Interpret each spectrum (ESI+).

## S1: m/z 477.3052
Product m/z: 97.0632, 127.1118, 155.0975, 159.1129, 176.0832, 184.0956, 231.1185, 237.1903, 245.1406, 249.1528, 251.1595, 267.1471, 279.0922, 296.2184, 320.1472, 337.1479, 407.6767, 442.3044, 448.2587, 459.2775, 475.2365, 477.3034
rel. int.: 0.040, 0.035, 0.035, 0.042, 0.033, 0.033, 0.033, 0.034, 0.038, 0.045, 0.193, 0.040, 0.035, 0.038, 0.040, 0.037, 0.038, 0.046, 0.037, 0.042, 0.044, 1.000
Fragments with one fitting formula: 159.1129 C7H15N2O2+, 127.1118 C8H15O+. Retention time: 3.7 min.

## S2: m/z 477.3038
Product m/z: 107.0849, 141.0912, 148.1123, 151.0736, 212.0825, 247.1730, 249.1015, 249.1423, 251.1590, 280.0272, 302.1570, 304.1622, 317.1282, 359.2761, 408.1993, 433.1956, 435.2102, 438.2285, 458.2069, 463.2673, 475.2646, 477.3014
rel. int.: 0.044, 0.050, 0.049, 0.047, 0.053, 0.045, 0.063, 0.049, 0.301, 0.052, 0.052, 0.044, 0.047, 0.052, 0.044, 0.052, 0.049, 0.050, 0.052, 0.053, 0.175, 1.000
Fragments with one fitting formula: 148.1123 C10H14N+, 141.0912 C8H13O2+, 107.0849 C8H11+. Retention time: 3.7 min.

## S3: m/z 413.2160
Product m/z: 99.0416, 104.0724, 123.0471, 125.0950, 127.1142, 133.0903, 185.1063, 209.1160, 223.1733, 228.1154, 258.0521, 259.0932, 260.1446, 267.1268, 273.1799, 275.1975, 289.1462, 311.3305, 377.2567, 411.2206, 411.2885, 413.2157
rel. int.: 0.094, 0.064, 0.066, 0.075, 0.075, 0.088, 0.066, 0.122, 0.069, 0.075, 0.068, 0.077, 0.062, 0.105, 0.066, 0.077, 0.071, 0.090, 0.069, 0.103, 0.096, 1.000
Tentative composition C21H33O8+. A better scan would help confirm this. Retention time: 3.7 min.

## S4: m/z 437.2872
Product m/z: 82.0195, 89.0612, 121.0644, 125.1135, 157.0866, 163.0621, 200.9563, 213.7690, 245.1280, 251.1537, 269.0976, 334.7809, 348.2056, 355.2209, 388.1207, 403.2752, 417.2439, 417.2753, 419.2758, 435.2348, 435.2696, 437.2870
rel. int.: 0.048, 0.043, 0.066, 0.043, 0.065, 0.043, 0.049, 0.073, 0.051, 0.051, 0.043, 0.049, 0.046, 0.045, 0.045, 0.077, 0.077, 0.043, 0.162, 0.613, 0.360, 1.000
Losses from the precursor: H2O to 419.2758. Fragments with one fitting formula: 121.0644 C8H9O+. Retention time: 3.8 min.

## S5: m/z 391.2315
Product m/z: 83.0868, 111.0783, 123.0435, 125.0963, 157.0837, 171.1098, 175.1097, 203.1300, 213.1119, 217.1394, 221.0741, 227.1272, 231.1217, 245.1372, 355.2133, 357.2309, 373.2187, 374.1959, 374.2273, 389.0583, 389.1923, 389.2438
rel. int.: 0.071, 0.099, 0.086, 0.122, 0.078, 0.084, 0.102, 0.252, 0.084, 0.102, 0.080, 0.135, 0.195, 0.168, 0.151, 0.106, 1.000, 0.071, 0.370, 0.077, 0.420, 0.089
Tentative composition C19H35O8+. A better scan would help confirm this. Retention time: 3.8 min.

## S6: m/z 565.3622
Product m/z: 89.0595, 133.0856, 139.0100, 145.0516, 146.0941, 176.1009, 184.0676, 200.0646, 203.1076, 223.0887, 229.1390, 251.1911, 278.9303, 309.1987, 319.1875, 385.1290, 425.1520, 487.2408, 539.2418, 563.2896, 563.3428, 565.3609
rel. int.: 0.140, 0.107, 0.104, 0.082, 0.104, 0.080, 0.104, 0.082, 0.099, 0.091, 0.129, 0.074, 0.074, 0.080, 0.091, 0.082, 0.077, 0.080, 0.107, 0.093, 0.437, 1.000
Fragments with one fitting formula: 133.0856 C6H13O3+, 89.0595 C4H9O2+. Commonly read as 133.0856 (polyethylene glycol unit), 89.0595 (polyethylene glycol unit), though other structures fit. Retention time: 3.8 min.

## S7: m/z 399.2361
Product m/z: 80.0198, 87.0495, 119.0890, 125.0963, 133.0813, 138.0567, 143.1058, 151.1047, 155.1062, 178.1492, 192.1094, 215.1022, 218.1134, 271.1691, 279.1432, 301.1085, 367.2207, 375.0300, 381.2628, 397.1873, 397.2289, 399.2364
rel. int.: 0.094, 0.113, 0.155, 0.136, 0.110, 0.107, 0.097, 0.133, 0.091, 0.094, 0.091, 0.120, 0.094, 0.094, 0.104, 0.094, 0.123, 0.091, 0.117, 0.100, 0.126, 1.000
Tentative composition C21H35O7+. A better scan would help confirm this. Retention time: 3.8 min.

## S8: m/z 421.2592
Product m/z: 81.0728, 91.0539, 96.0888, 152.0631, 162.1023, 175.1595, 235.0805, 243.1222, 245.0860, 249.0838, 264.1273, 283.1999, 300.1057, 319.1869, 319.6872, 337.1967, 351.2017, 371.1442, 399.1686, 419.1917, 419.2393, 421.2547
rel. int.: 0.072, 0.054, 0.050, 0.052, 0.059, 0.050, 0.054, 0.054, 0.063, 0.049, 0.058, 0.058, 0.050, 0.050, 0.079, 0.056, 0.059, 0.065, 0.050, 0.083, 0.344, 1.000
Fragments with one fitting formula: 162.1023 C9H12N3+, 91.0539 C7H7+. Commonly read as 91.0539 (benzyl or tropylium), though other structures fit. Retention time: 3.8 min.

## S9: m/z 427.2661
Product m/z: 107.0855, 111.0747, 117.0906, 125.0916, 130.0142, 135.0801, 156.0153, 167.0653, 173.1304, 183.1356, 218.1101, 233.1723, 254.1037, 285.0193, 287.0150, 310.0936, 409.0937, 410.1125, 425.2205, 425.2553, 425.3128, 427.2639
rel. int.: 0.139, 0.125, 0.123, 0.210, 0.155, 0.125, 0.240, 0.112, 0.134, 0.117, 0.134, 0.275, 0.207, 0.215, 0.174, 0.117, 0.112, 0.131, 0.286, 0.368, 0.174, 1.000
Fragments with one fitting formula: 135.0801 C9H11O+, 107.0855 C8H11+. Retention time: 3.9 min.

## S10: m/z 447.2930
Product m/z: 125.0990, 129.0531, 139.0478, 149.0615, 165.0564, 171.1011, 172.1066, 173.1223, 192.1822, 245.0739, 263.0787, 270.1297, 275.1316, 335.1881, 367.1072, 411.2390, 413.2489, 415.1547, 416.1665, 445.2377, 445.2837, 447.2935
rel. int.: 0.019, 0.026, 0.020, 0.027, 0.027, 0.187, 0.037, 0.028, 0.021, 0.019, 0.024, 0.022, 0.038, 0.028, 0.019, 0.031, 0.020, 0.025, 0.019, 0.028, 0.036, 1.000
Tentative composition C21H44NaO8+. This ion alone may not settle the call. Retention time: 3.9 min.

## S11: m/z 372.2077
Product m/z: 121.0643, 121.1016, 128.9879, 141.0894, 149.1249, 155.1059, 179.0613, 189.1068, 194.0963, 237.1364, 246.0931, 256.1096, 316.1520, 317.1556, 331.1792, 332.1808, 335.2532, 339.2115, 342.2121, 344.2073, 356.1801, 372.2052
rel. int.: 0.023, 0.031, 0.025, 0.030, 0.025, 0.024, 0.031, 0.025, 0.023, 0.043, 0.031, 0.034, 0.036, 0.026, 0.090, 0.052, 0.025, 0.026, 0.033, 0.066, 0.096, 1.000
Fragments with one fitting formula: 121.1016 C9H13+. Retention time: 3.9 min.

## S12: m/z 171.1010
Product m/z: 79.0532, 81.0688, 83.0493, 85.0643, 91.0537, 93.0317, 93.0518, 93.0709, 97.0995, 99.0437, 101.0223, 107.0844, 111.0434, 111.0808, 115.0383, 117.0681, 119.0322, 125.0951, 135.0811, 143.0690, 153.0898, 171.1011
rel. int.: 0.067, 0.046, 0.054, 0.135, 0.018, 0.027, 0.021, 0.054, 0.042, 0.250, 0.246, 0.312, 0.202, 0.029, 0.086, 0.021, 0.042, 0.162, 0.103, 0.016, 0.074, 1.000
C9H15O3+; most likely C9H14O3 as [M+H]+. No structure assigned. A better scan would help confirm this. Retention time: 3.9 min.
Peak assignments: 171.1011: C9H15O3+ (precursor) | 153.0898: C9H13O2+ (loss of H2O) | 143.0690: C7H11O3+ (loss of C2H4) | 135.0811: C9H11O+ (loss of 2 H2O) | 125.0951: C8H13O+ (loss of CH2O2) | 115.0383: C5H7O3+ (loss of C4H8) | 111.0808: C7H11O+ (loss of C2H4O2) | 111.0434: C6H7O2+ (loss of C3H8O) | 107.0844: C8H11+ (loss of CH2O2 + H2O) | 101.0223: C4H5O3+ (loss of C5H10) | 99.0437: C5H7O2+ (loss of C4H8O) | 91.0537: C7H7+ (loss of C2H8O3) | 85.0643: C5H9O+ (loss of C4H6O2) | 83.0493: C5H7O+ (loss of C4H8O2) | 81.0688: C6H9+ (loss of C3H6O3) | 79.0532: C6H7+ (loss of C3H8O3)

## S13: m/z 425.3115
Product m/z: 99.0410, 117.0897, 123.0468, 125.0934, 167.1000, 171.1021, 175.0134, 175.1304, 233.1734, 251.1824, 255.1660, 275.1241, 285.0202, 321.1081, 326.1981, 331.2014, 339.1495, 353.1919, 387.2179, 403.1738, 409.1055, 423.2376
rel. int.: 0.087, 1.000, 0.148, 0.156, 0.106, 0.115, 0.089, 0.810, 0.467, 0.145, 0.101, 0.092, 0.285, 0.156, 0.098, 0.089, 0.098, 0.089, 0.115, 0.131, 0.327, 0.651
Tentative composition C21H45O8+. Some main peaks are unassigned, so the spectrum may be mixed. Retention time: 3.9 min.

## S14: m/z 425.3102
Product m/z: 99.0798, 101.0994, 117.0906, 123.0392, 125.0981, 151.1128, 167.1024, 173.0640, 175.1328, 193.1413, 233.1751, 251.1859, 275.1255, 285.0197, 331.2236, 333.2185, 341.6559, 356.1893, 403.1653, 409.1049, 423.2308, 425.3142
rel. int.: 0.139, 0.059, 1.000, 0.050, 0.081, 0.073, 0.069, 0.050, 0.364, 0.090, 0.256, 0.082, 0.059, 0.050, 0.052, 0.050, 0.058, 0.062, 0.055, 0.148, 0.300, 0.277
Likely PPG (7), CC(O)COC(C)COC(C)COC(C)COC(C)COC(C)COC(C)CO (C21H44O8, [M+H]+). Retention time: 3.9 min.
Ranked candidates for C21H44O8 [M+H]+: PPG (7), CC(O)COC(C)COC(C)COC(C)COC(C)COC(C)COC(C)CO (83%) | other (17%)
Peak assignments: 425.3142: C21H45O8+ (precursor) | 251.1859: C12H27O5+ (loss of C9H18O3) | 233.1751: C12H25O4+ (loss of C9H20O4) | 175.1328: C9H19O3+ | 117.0906: C6H13O2+ | 99.0798: C6H11O+

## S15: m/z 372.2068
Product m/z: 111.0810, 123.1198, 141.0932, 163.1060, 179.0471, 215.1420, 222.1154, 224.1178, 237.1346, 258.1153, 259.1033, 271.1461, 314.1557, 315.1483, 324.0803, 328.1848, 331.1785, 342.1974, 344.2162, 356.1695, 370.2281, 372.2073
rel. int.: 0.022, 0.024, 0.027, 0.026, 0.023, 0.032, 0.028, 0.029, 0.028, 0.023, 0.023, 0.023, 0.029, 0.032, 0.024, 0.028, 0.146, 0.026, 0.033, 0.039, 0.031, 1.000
Tentative formulas, best first: C24H26N3O+, score 0.25. Fragments with one fitting formula: 111.0810 C7H11O+. Retention time: 3.9 min.

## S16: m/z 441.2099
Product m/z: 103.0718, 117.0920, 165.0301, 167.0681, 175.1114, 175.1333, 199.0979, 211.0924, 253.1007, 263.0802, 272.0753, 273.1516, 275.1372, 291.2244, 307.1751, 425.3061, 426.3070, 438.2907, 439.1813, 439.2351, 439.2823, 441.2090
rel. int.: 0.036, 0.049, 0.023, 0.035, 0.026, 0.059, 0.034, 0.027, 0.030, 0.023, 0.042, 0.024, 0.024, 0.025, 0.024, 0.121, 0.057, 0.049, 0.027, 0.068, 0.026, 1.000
Tentative composition C20H34NaO9+. This ion alone may not settle the call. Retention time: 3.9 min.

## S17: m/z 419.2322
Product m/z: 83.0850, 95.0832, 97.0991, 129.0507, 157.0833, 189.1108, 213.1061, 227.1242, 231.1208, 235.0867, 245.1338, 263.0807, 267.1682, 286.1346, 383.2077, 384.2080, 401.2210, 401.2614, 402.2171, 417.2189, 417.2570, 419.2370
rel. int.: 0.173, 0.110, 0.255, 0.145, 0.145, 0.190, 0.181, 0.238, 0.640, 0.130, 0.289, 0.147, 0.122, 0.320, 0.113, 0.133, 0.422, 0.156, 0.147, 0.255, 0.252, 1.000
Losses from the precursor: H2O to 401.2210. Fragments with one fitting formula: 83.0850 C6H11+. Retention time: 3.9 min.

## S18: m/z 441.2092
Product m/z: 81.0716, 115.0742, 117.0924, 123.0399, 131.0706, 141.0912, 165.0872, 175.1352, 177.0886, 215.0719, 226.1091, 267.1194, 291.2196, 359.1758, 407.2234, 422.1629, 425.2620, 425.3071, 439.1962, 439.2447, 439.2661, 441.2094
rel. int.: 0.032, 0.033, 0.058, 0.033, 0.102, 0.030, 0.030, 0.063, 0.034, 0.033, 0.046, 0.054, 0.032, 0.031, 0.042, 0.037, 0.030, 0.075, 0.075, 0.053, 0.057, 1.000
Tentative composition C21H30N4NaO5+. This ion alone may not settle the call. Retention time: 3.9 min.

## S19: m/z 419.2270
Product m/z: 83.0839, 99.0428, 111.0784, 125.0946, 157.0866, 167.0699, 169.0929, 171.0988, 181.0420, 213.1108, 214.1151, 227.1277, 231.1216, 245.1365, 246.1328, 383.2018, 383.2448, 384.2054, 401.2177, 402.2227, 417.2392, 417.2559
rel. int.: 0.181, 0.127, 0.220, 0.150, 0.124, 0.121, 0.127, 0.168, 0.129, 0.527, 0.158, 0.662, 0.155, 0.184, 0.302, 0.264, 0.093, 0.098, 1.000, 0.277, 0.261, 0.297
Tentative composition C21H31N4O5+. A better scan would help confirm this. Retention time: 4.0 min.
Peak assignments: 401.2177: C21H29N4O4+ (loss of H2O) | 246.1328: C11H20NO5+ (loss of C10H11N3) | 231.1216: C11H19O5+ (loss of C10H12N4) | 167.0699: C9H11O3+ | 157.0866: C8H13O3+

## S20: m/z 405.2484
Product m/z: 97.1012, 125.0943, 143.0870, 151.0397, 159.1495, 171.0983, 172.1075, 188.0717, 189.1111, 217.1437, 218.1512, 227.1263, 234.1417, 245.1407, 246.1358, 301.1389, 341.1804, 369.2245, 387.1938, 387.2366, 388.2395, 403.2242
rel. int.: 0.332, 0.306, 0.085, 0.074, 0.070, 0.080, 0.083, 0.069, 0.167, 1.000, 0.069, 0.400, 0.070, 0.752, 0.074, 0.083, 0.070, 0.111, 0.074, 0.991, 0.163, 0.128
Tentative composition C20H37O8+. A better scan would help confirm this. Retention time: 4.0 min.
Peak assignments: 387.2366: C20H35O7+ (loss of H2O) | 227.1263: C12H19O4+ (loss of C8H18O4) | 217.1437: C11H21O4+ (loss of C9H16O4) | 189.1111: C9H17O4+ | 97.1012: C7H13+

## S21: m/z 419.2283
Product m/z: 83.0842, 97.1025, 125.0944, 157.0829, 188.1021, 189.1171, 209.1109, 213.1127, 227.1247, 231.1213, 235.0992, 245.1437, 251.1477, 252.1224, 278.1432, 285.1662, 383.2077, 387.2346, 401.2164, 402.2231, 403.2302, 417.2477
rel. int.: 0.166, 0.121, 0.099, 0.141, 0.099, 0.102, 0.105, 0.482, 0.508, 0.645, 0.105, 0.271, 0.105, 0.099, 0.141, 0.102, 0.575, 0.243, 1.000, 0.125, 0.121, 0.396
Tentative composition C21H31N4O5+. A better scan would help confirm this. Retention time: 4.0 min.
Peak assignments: 401.2164: C21H29N4O4+ (loss of H2O) | 383.2077: C21H27N4O3+ (loss of 2 H2O) | 252.1224: C13H18NO4+ (loss of C8H13N3O) | 188.1021: C7H14N3O3+

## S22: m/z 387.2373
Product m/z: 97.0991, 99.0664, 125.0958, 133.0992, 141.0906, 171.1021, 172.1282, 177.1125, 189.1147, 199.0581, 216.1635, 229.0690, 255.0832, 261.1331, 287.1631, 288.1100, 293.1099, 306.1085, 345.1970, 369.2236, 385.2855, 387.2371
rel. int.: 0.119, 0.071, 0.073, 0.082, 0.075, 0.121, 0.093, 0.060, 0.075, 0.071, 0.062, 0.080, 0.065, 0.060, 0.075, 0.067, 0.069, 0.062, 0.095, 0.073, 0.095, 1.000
The ion is C20H35O7+. A better scan would help confirm this. Retention time: 4.0 min.
